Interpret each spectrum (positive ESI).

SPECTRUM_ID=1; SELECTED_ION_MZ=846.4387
415.210 : 1000
119.090 : 800
437.191 : 484 "C33H25O+"
135.084 : 415
416.216 : 337
281.140 : 299 "C15H21O5+"
355.263 : 153 "C24H35O2+"
147.067 : 127 "C6H11O4+"
432.223 : 106 "C20H34NO9+"
455.264 : 77 "C24H39O8+"
282.137 : 61
413.259 : 61
136.085 : 58
484.210 : 58
344.142 : 56 "C26H18N+"
120.101 : 53 "C5H14NO2+"
367.313 : 53
254.115 : 51
259.187 : 51
279.136 : 51 "C19H19O2+"
116.076 : 49
167.977 : 47 "C2H2NO8+"
365.162 : 47 "C19H25O7+"
438.239 : 47
448.273 : 47 "C25H38NO6+"
145.106 : 46
247.170 : 46 "C16H23O2+"
417.219 : 46
429.248 : 46 "C22H37O8+"
595.936 : 46
163.112 : 45 "C11H15O+"
691.223 : 45
323.132 : 44 "C13H23O9+"
416.278 : 44
469.304 : 42 "C22H45O10+"
86.101 : 41
Result: Tentative composition C48H64NO12+. This ion alone may not settle the call. (p = 0.75). RT 362 s.

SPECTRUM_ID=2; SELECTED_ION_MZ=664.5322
279.231 : 1000 "C18H31O2+"
297.243 : 444 "C18H33O3+"
261.221 : 344 "C18H29O+"
280.231 : 301
542.244 : 285
95.091 : 141
121.105 : 129
187.139 : 125
543.260 : 108
147.119 : 104
223.169 : 101 "C14H23O2+"
180.107 : 98
405.202 : 91
277.221 : 83
298.251 : 82
137.135 : 82
333.250 : 77
551.221 : 73
394.260 : 68
161.134 : 66 "C12H17+"
171.101 : 65 "C9H15O3+"
337.154 : 65
239.093 : 63 "C12H15O5+"
315.255 : 63 "C18H35O4+"
371.147 : 63
306.128 : 61
155.108 : 59 "C9H15O2+"
222.097 : 58 "C8H16NO6+"
163.105 : 57
228.051 : 56
351.240 : 55 "C17H35O7+"
378.302 : 55
159.082 : 54
259.202 : 54
312.231 : 54 "C21H30NO+"
209.104 : 53 "C8H17O6+"
Result: Tentative composition C36H74NO9+. This ion alone may not settle the call. (p = 0.84). RT 368 s.

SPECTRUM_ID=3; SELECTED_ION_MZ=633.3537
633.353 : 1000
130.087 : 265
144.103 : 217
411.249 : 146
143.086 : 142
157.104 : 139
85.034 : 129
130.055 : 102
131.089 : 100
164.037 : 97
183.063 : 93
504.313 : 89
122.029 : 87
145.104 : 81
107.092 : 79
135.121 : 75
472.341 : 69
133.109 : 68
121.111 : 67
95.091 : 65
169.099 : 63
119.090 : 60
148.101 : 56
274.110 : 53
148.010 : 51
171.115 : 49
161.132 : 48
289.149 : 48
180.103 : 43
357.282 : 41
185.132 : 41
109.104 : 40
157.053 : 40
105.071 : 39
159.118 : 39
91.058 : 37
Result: Mass differences fit C5H7NO3 to 504.313. By mass alone: 161.132 C12H17+, 159.118 C12H15+, 144.103 C7H14NO2+, 143.086 C11H11+, 105.071 C8H9+. RT 373 s.

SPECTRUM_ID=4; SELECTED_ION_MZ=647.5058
279.231 : 1000 "C18H31O2+"
261.220 : 278 "C18H29O+"
280.234 : 206
297.243 : 180 "C18H33O3+"
243.209 : 101
109.105 : 78
95.090 : 77
137.135 : 64
298.244 : 55
195.133 : 53
315.253 : 51 "C18H35O4+"
262.225 : 51
147.118 : 50 "C11H15+"
145.106 : 48
175.149 : 42 "C13H19+"
121.103 : 42
209.160 : 42
135.120 : 41
Result: Tentative composition C36H71O9+. (p = 0.57). RT 367 s.

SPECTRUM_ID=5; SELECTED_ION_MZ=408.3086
309.256 : 1000 "C23H33+ (loss of CH9NO4)"
145.102 : 851 "C11H13+"
355.262 : 468 "C24H35O2+ (loss of 2 H2O + NH3)"
199.149 : 388 "C15H19+"
149.135 : 329
310.260 : 325
147.118 : 260 "C11H15+"
107.088 : 237
185.128 : 235
337.254 : 222 "C24H33O+ (loss of H9NO3)"
133.103 : 219
201.162 : 177
93.076 : 159
187.149 : 158 "C14H19+"
119.088 : 154
135.120 : 147
213.166 : 147 "C16H21+"
161.134 : 136
319.241 : 132 "C24H31+ (loss of H11NO4)"
215.178 : 131 "C16H23+"
109.106 : 129
121.102 : 110 "C9H13+"
227.144 : 106
157.101 : 106 "C12H13+"
131.086 : 105 "C10H11+"
95.092 : 102
146.105 : 101
255.171 : 96
216.183 : 94
159.114 : 92
356.260 : 91 "C23H34NO2+ (loss of CH8O2)"
229.155 : 90
245.154 : 87
373.268 : 84
357.272 : 83
227.176 : 82
Result: Tentatively 12-Ketolithocholic acid, CC(CCC(=O)O)C1CCC2C3CCC4CC(O)CCC4(C)C3CC(=O)C12C (C24H38O4, [M+NH4]+). Likely class: Steroids and steroid derivatives. (p = 0.57). RT 354 s.
Structure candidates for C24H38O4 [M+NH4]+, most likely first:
12-Ketolithocholic acid, CC(CCC(=O)O)C1CCC2C3CCC4CC(O)CCC4(C)C3CC(=O)C12C, p=0.57
7beta-Hydroxy-12-oxo-5beta-cholan-24-oic Acid, CC(CCC(=O)O)C1CCC2C3C(O)CC4CCCCC4(C)C3CC(=O)C12C, p=0.06
7alpha-hydroxy-3-oxo-5beta-cholan-24-oate, CC(CCC(=O)O)C1CCC2C3C(O)CC4CC(=O)CCC4(C)C3CCC12C, p=0.06
none of these, p=0.31

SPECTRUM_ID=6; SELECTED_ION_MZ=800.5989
408.309 : 1000
413.264 : 723
373.272 : 558 "C24H37O3+"
355.262 : 496 "C24H35O2+"
409.313 : 279
374.276 : 150
356.265 : 121
357.276 : 111
414.268 : 109
337.251 : 71 "C24H33O+"
410.316 : 63
Result: Tentative composition C48H82NO8+. (p = 0.62). RT 375 s.
Structure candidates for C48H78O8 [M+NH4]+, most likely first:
CC(CCC(=O)O)C1CCC2C3C(O)CC4CC(OC(=O)CCC(C)C5CCC6C7C(O)CC8CC(O)CCC8(C)C7CC(O)C56C)CCC4(C)C3CCC12C, p=0.31
CC(CCC(=O)OC1CCC2(C)C(C1)CC(O)C1C2CC(O)C2(C)C(C(C)CCC(=O)O)CCC12)C1CCC2C3C(O)CC4CC(O)CCC4(C)C3CCC12C, p=0.11
CC(CCC(=O)OC1CCC2(C)C(C1)CC(O)C1C2CC(O)C2(C)C(C(C)CCC(=O)O)CCC12)C1CCC2C3CCC4CC(O)CCC4(C)C3CC(O)C12C, p=0.08
none of these, p=0.50

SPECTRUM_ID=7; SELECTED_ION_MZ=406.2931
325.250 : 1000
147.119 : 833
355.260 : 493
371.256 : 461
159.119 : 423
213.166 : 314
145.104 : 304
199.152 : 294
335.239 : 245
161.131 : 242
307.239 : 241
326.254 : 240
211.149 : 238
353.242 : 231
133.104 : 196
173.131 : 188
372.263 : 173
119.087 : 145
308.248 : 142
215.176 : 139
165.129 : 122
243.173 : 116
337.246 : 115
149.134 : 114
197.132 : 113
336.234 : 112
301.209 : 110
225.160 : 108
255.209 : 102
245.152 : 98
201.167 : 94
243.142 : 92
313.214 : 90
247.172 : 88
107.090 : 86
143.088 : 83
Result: Composition C24H40NO4+; not identified further. A better scan would help confirm this. RT 359 s.

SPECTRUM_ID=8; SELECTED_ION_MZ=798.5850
391.282 : 1000 "C24H39O4+"
373.271 : 548
355.262 : 233 "C24H35O2+"
392.285 : 227
413.268 : 180 "C26H37O4+"
374.275 : 93
407.238 : 92 "C30H31O+"
309.259 : 84 "C23H33+"
356.265 : 75
409.252 : 60 "C30H33O+"
408.308 : 51
Result: [2M+NH4]+ of C24H38O4; probably 12-Ketolithocholic acid, CC(CCC(=O)O)C1CCC2C3CCC4CC(O)CCC4(C)C3CC(=O)C12C or a near isomer. Likely class: Steroids and steroid derivatives. This ion alone may not settle the call. (p = 0.77). RT 354 s.

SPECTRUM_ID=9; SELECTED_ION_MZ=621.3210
230.042 : 1000
413.265 : 351 "C24H38NaO4+"
621.320 : 229 "precursor"
231.047 : 138
540.006 : 95
502.248 : 75
521.272 : 74
414.265 : 71
393.967 : 69
415.970 : 57
477.989 : 54
484.244 : 51
558.020 : 49
520.262 : 47
Result: Tentative composition C31H50NaO11+. (p = 0.57). RT 363 s.

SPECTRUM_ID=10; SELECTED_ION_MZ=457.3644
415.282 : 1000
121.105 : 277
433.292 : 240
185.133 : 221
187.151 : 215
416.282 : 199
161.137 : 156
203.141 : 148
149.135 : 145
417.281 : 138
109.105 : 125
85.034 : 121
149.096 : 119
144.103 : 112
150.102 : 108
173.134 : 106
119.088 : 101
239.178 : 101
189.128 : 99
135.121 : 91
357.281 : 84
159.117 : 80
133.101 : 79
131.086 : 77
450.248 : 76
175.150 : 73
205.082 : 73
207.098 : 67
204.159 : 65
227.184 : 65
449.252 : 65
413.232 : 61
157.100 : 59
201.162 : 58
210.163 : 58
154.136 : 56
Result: Tentative composition C30H49O3+. Some main peaks are unassigned, so the spectrum may be mixed. RT 369 s.

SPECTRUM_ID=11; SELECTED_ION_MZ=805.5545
413.263 : 1000 "C24H38NaO4+"
414.267 : 248
415.278 : 185
357.277 : 62
Result: [M+Na]+ of C48H78O8; a weak lead is CC(CCC(=O)O)C1CCC2C3C(O)CC4CC(OC(=O)CCC(C)C5CCC6C7C(O)CC8CC(O)CCC8(C)C7CC(O)C56C)CCC4(C)C3CCC12C or something close to it. This ion alone may not settle the call. (p = 0.51). RT 376 s.

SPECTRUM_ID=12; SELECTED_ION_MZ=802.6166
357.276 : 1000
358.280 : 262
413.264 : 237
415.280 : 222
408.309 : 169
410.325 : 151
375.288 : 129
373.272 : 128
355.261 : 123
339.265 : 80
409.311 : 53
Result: Composition C48H84NO8+; not identified further. This ion alone may not settle the call. RT 373 s.

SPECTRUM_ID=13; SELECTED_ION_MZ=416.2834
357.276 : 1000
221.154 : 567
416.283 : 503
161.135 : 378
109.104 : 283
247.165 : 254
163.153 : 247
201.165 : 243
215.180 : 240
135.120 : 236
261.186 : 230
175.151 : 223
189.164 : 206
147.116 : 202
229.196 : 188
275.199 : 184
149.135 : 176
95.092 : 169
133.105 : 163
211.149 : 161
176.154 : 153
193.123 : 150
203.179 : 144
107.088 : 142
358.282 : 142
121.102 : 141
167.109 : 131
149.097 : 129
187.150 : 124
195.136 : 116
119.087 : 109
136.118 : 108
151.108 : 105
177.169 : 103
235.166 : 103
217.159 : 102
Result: [M+Na]+ of C24H40O4; probably ChenoDeoxyCholic acid, CC(CCC(=O)O)C1CCC2C3C(O)CC4CC(O)CCC4(C)C3CCC12C or a near isomer. Likely class: Steroids and steroid derivatives. What was isolated is the M+1 isotope of that ion. (p = 0.81). RT 372 s.

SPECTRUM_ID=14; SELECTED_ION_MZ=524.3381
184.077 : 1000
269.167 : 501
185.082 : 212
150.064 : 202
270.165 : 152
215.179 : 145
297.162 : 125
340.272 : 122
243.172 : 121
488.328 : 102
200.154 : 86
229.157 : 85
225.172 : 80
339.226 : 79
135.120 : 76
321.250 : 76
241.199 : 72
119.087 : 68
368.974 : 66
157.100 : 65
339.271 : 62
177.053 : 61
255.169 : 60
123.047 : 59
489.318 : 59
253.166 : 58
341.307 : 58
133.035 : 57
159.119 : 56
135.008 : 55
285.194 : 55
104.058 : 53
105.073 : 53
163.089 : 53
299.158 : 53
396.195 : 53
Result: By mass alone: 119.087 C9H11+. RT 366 s.

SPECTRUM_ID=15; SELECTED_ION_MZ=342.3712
342.373 : 1000 "precursor"
186.223 : 299 "C12H28N+"
202.218 : 191 "C12H28NO+"
184.210 : 71
187.226 : 37
203.220 : 30
165.020 : 21
200.204 : 19
185.210 : 19
183.032 : 16
145.102 : 14
Result: Tentative composition C22H48NO+. A better scan would help confirm this. (p = 0.75). RT 376 s.

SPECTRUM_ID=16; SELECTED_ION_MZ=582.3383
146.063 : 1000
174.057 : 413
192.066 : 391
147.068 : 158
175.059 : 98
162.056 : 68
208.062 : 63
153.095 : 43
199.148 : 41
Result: Tentative composition C34H48NO7+. Some main peaks are unassigned, so the spectrum may be mixed. RT 356 s.

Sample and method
Sample origin: Mus musculus
Acquired on: maXis 4G
Study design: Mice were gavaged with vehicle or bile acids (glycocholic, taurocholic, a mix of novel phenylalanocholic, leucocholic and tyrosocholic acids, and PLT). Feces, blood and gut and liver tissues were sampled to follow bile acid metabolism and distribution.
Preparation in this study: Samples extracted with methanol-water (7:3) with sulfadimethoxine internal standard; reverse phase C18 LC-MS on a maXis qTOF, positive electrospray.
Treatment: PLT bile acid gavage
Material: feces
Extract: methanol-water (7:3)
Study: Bile acids gavage experiment
